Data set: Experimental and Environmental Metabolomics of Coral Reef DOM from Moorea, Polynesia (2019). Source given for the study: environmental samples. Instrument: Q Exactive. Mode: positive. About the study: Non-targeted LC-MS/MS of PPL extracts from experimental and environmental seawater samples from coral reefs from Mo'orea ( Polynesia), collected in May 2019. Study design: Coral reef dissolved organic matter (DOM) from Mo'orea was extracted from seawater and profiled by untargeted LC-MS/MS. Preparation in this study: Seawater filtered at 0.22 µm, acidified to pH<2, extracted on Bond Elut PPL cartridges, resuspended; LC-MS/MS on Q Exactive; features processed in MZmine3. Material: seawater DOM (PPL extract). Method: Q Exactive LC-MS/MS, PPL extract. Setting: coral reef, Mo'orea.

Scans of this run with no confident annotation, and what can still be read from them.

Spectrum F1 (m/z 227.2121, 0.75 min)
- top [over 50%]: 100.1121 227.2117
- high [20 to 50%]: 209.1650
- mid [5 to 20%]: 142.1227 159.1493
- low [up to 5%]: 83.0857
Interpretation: Ion C13H27N2O+, likely [M+H]+ of C13H26N2O; structure open.
Fragment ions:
  m/z 227.2117 precursor
  m/z 159.1493 C8H19N2O+ (C5H8 lost)
  m/z 142.1227 C8H16NO+ (C5H11N lost)
  m/z 100.1121 C6H14N+ (C7H13NO lost)
  m/z 83.0857 C6H11+ (C7H16N2O lost)

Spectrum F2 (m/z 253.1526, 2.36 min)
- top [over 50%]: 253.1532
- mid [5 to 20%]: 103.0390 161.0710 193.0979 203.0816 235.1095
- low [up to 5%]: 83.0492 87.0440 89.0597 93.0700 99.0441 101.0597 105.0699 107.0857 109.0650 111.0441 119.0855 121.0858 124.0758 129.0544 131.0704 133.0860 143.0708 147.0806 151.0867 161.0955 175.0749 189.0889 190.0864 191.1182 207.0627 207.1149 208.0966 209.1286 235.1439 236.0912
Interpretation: Best ion formula, uncertain: C11H22N2NaO3+. This ion alone may not settle the call.

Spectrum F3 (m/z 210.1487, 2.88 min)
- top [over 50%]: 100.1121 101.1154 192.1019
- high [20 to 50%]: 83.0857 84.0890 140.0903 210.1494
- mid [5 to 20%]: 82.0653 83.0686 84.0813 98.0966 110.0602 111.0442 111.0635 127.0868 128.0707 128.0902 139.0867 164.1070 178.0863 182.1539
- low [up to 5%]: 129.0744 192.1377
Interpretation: Best ion formula, uncertain: C12H20NO2+.

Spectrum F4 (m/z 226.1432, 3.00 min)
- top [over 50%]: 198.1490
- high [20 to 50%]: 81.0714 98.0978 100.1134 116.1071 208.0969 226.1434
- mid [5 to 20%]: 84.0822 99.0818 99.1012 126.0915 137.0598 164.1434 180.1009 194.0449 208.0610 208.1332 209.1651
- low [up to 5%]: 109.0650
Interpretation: Composition C12H20NO3+; not identified further. This scan alone may not settle the call.

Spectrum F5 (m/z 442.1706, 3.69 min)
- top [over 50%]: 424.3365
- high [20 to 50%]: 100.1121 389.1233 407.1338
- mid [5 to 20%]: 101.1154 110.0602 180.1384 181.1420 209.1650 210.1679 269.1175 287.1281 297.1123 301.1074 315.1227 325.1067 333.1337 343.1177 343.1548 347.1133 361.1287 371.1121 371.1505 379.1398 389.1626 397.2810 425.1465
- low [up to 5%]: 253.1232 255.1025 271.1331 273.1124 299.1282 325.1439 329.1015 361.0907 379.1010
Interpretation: Best ion formula, uncertain: C20H28NO10+.
Fragment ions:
  m/z 407.1338 C20H23O9+ (H2O + NH3 lost)
  m/z 389.1233 C20H21O8+ (2 H2O + NH3 lost)
  m/z 379.1398 C19H23O8+ (CH5NO2 lost)
  m/z 371.1121 C20H19O7+ (H9NO3 lost)
  m/z 361.1287 C19H21O7+ (CH7NO3 lost)
  m/z 347.1133 C18H19O7+ (C2H9NO3 lost)
  m/z 343.1177 C19H19O6+ (CH9NO4 lost)
  m/z 333.1337 C18H21O6+ (C2H7NO4 lost)
  m/z 329.1015 C18H17O6+ (C2H11NO4 lost)
  m/z 325.1067 C19H17O5+ (CH11NO5 lost)
  m/z 315.1227 C18H19O5+ (C2H9NO5 lost)
  m/z 301.1074 C17H17O5+ (C3H11NO5 lost)
  m/z 299.1282 C18H19O4+ (C2H9NO6 lost)
  m/z 297.1123 C18H17O4+ (C2H11NO6 lost)
  m/z 287.1281 C17H19O4+ (C3H9NO6 lost)
  m/z 273.1124 C16H17O4+ (C4H11NO6 lost)
  m/z 271.1331 C17H19O3+ (C3H9NO7 lost)
  m/z 269.1175 C17H17O3+ (C3H11NO7 lost)
  m/z 253.1232 C17H17O2+ (C3H11NO8 lost)
  m/z 180.1384 C11H18NO+

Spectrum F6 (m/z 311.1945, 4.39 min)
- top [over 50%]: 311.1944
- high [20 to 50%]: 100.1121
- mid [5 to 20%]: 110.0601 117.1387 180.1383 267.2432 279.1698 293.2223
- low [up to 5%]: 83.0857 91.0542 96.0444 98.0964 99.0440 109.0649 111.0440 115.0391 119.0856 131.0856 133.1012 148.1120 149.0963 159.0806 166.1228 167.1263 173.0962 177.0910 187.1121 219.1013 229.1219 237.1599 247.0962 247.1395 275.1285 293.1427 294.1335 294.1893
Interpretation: Small ions: 148.1120 C10H14N+, 117.1387 C6H17N2+, 115.0391 C5H7O3+, 111.0440 C6H7O2+, 110.0601 C6H8NO+, 109.0649 C7H9O+, 100.1121 C6H14N+, 99.0440 C5H7O2+, 98.0964 C6H12N+, 96.0444 C5H6NO+, 91.0542 C7H7+, 83.0857 C6H11+.

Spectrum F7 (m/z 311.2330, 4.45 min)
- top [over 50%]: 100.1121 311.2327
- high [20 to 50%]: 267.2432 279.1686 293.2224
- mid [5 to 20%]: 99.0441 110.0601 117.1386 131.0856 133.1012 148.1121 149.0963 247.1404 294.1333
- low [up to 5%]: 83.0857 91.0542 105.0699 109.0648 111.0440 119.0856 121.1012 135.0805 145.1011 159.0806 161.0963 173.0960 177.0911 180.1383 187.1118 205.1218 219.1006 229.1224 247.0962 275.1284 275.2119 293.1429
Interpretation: Neutral losses: H2O to 293.2224, CO2 to 267.2432. Small ions: 149.0963 C10H13O+, 148.1121 C10H14N+, 145.1011 C11H13+, 135.0805 C9H11O+, 133.1012 C10H13+, 131.0856 C10H11+, 121.1012 C9H13+, 119.0856 C9H11+, 117.1386 C6H17N2+, 111.0440 C6H7O2+, 110.0601 C6H8NO+, 109.0648 C7H9O+, 105.0699 C8H9+, 100.1121 C6H14N+, 99.0441 C5H7O2+, 91.0542 C7H7+, 83.0857 C6H11+.

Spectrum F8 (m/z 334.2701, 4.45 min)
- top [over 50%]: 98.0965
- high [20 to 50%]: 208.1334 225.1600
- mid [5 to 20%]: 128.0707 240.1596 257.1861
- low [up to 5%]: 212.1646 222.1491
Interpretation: Small ions: 128.0707 C6H10NO2+, 98.0965 C6H12N+. Formula candidates: C16H36N3O4+, score 0.12.

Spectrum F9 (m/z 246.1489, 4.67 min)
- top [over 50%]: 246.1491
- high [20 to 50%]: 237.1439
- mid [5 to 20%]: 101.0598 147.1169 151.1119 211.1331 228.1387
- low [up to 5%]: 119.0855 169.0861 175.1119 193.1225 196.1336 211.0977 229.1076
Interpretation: Best ion formula, uncertain: C15H20NO2+.

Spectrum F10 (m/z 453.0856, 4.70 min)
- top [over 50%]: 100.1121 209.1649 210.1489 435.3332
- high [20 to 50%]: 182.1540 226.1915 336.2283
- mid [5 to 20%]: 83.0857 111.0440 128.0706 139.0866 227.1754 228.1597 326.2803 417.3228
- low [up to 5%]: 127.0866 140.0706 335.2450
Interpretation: Small ions: 139.0866 C7H11N2O+, 128.0706 C6H10NO2+, 111.0440 C6H7O2+, 100.1121 C6H14N+, 83.0857 C6H11+.

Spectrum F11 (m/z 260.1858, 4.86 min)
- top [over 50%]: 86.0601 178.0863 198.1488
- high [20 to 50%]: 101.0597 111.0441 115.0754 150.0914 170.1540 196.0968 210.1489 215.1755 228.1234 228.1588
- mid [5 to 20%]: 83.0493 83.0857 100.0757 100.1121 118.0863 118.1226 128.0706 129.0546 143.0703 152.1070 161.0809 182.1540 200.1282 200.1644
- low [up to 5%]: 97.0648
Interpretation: Best ion formula, uncertain: C13H26NO4+.
Fragment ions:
  m/z 228.1588 C12H22NO3+ (CH4O lost)
  m/z 210.1489 C12H20NO2+ (CH6O2 lost)
  m/z 200.1644 C11H22NO2+ (C2H4O2 lost)
  m/z 200.1282 C10H18NO3+ (C3H8O lost)
  m/z 198.1488 C11H20NO2+ (C2H6O2 lost)
  m/z 182.1540 C11H20NO+ (C2H6O3 lost)
  m/z 170.1540 C10H20NO+ (C3H6O3 lost)
  m/z 161.0809 C7H13O4+ (C6H13N lost)
  m/z 143.0703 C7H11O3+ (C6H15NO lost)
  m/z 129.0546 C6H9O3+ (C7H17NO lost)
  m/z 128.0706 C6H10NO2+ (C7H16O2 lost)
  m/z 118.1226 C6H16NO+ (C7H10O3 lost)
  m/z 118.0863 C5H12NO2+ (C8H14O2 lost)
  m/z 115.0754 C6H11O2+ (C7H15NO2 lost)
  m/z 111.0441 C6H7O2+ (C7H19NO2 lost)
  m/z 101.0597 C5H9O2+ (C8H17NO2 lost)
  m/z 100.1121 C6H14N+ (C7H12O4 lost)
  m/z 100.0757 C5H10NO+ (C8H16O3 lost)
  m/z 97.0648 C6H9O+ (C7H17NO3 lost)
  m/z 86.0601 C4H8NO+ (C9H18O3 lost)
  m/z 83.0857 C6H11+ (C7H15NO4 lost)
  m/z 83.0493 C5H7O+ (C8H19NO3 lost)

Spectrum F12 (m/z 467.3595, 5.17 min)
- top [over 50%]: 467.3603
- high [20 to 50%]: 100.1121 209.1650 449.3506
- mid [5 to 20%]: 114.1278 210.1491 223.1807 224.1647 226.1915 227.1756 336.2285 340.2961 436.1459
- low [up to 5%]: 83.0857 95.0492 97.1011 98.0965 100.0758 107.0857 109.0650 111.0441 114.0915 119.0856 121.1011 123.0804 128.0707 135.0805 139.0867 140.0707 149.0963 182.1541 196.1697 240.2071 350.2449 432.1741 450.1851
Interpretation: Ion C25H47N4O4+, likely [M+H]+ of C25H46N4O4; structure open. Likely class: Lactams.
Fragment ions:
  m/z 467.3603 precursor
  m/z 350.2449 C19H32N3O3+ (C6H15NO lost)
  m/z 340.2961 C19H38N3O2+ (C6H9NO2 lost)
  m/z 336.2285 C18H30N3O3+ (C7H17NO lost)
  m/z 240.2071 C13H26N3O+
  m/z 227.1756 C12H23N2O2+
  m/z 226.1915 C12H24N3O+
  m/z 224.1647 C13H22NO2+
  m/z 223.1807 C13H23N2O+
  m/z 210.1491 C12H20NO2+
  m/z 209.1650 C12H21N2O+
  m/z 196.1697 C12H22NO+
  m/z 182.1541 C11H20NO+
  m/z 149.0963 C10H13O+
  m/z 140.0707 C7H10NO2+
  m/z 139.0867 C7H11N2O+
  m/z 135.0805 C9H11O+
  m/z 128.0707 C6H10NO2+
  m/z 123.0804 C8H11O+
  m/z 121.1011 C9H13+
  m/z 119.0856 C9H11+
  m/z 114.1278 C7H16N+
  m/z 114.0915 C6H12NO+
  m/z 111.0441 C6H7O2+
  m/z 109.0650 C7H9O+
  m/z 107.0857 C8H11+
  m/z 100.1121 C6H14N+
  m/z 100.0758 C5H10NO+
  m/z 98.0965 C6H12N+
  m/z 97.1011 C7H13+
  m/z 95.0492 C6H7O+
  m/z 83.0857 C6H11+

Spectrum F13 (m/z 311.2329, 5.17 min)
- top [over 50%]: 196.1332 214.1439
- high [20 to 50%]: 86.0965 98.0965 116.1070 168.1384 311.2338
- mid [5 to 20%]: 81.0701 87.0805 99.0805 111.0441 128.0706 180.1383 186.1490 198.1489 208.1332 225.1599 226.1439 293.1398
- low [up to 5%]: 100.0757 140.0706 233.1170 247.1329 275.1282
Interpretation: Best ion formula, uncertain: C17H31N2O3+.
Fragment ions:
  m/z 311.2338 precursor
  m/z 226.1439 C12H20NO3+ (C5H11N lost)
  m/z 225.1599 C12H21N2O2+ (C5H10O lost)
  m/z 214.1439 C11H20NO3+ (C6H11N lost)
  m/z 208.1332 C12H18NO2+ (C5H13NO lost)
  m/z 198.1489 C11H20NO2+ (C6H11NO lost)
  m/z 196.1332 C11H18NO2+ (C6H13NO lost)
  m/z 186.1490 C10H20NO2+ (C7H11NO lost)
  m/z 180.1383 C11H18NO+ (C6H13NO2 lost)
  m/z 168.1384 C10H18NO+ (C7H13NO2 lost)
  m/z 140.0706 C7H10NO2+ (C10H21NO lost)
  m/z 128.0706 C6H10NO2+ (C11H21NO lost)
  m/z 116.1070 C6H14NO+ (C11H17NO2 lost)
  m/z 111.0441 C6H7O2+
  m/z 100.0757 C5H10NO+
  m/z 99.0805 C6H11O+
  m/z 98.0965 C6H12N+
  m/z 87.0805 C5H11O+
  m/z 86.0965 C5H12N+
  m/z 81.0701 C6H9+

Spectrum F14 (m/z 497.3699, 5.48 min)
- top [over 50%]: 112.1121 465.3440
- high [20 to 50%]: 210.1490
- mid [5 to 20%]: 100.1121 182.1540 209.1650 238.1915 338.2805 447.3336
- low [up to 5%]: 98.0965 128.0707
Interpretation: Best ion formula, uncertain: C26H49N4O5+.
Fragment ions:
  m/z 465.3440 C25H45N4O4+ (CH4O lost)
  m/z 447.3336 C25H43N4O3+ (CH6O2 lost)
  m/z 338.2805 C19H36N3O2+ (C7H13NO3 lost)
  m/z 238.1915 C13H24N3O+
  m/z 210.1490 C12H20NO2+
  m/z 209.1650 C12H21N2O+
  m/z 182.1540 C11H20NO+
  m/z 128.0707 C6H10NO2+
  m/z 112.1121 C7H14N+
  m/z 100.1121 C6H14N+
  m/z 98.0965 C6H12N+

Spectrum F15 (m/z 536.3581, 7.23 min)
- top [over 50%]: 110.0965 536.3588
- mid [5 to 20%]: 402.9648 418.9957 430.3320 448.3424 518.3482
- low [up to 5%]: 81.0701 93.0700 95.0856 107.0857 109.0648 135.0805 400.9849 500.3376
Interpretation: Ion C30H50NO7+, likely [M+H]+ of C30H49NO7; structure open.
Fragment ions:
  m/z 536.3588 precursor
  m/z 518.3482 C30H48NO6+ (H2O lost)
  m/z 500.3376 C30H46NO5+ (2 H2O lost)
  m/z 448.3424 C27H46NO4+ (C3H4O3 lost)
  m/z 430.3320 C27H44NO3+ (C3H6O4 lost)
  m/z 135.0805 C9H11O+
  m/z 110.0965 C7H12N+
  m/z 109.0648 C7H9O+
  m/z 107.0857 C8H11+
  m/z 95.0856 C7H11+
  m/z 93.0700 C7H9+
  m/z 81.0701 C6H9+

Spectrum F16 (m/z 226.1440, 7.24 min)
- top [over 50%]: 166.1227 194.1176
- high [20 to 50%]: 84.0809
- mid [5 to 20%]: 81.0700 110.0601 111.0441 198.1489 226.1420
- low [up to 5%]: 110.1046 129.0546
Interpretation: Ion C12H20NO3+, likely [M+H]+ of C12H19NO3; structure open.
Fragment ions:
  m/z 226.1420 precursor
  m/z 198.1489 C11H20NO2+ (CO lost)
  m/z 194.1176 C11H16NO2+ (CH4O lost)
  m/z 166.1227 C10H16NO+ (C2H4O2 lost)
  m/z 129.0546 C6H9O3+ (C6H11N lost)
  m/z 111.0441 C6H7O2+ (C6H13NO lost)
  m/z 110.0601 C6H8NO+ (C6H12O2 lost)
  m/z 84.0809 C5H10N+ (C7H10O3 lost)
  m/z 81.0700 C6H9+ (C6H11NO3 lost)
